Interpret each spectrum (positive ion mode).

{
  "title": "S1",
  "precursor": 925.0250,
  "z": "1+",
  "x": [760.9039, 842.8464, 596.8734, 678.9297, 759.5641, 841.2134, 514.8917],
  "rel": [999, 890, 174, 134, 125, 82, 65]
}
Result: Probably not a sample metabolite as such: salt cluster ion, C22H33O22Na12+. A better scan would help confirm this. It comes off at 155 s.

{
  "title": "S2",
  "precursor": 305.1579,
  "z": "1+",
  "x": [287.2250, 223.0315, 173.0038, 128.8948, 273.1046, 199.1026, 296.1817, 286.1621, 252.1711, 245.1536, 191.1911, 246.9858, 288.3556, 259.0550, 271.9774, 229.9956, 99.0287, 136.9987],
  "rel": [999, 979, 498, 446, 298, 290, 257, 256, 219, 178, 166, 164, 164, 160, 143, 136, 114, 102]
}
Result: Best ion formula, uncertain: C12H26NaO7+. This ion alone may not settle the call. Some main peaks are unassigned, so the spectrum may be mixed. It comes off at 152 s.

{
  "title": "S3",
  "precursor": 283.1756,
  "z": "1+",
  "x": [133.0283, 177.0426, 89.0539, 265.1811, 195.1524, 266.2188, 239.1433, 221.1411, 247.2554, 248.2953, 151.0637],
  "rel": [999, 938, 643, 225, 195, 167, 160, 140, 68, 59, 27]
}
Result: The ion is C12H27O7+. A better scan would help confirm this. Some main peaks are unassigned, so the spectrum may be mixed. It comes off at 146 s.

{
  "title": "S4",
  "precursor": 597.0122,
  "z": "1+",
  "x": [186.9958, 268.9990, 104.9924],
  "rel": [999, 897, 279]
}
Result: Probably not a sample metabolite as such: salt cluster ion, C14H21O14Na8+. It comes off at 158 s.

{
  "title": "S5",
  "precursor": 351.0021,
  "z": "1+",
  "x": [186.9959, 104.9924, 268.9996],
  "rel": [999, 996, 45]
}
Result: Probably not a sample metabolite as such: salt cluster ion, C8H12O8Na5+. It comes off at 150 s.

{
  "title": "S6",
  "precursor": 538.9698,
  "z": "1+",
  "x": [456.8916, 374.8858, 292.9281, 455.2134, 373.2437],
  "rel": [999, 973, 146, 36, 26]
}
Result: Reads as inorganic or metal-containing ion. It comes off at 170 s.

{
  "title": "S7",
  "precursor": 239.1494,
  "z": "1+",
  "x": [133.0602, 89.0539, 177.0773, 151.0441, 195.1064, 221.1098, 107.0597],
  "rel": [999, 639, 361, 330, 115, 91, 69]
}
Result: The ion is C10H23O6+. A better scan would help confirm this. Some main peaks are unassigned, so the spectrum may be mixed. It comes off at 145 s.

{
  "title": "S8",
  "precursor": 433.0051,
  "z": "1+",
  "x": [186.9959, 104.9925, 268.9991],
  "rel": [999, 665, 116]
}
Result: Probably not a sample metabolite as such: salt cluster ion, C10H15O10Na6+. It comes off at 167 s.

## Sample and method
Organism: Homo sapiens
Acquired on: LTQ Orbitrap Velos
Study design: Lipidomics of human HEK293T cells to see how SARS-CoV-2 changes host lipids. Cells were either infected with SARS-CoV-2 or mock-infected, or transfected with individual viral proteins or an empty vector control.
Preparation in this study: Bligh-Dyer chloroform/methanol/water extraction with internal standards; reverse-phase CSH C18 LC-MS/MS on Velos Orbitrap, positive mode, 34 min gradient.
Sample: material: cells; strain: HEK293T-ACE2; treatment: mock infection
Dataset: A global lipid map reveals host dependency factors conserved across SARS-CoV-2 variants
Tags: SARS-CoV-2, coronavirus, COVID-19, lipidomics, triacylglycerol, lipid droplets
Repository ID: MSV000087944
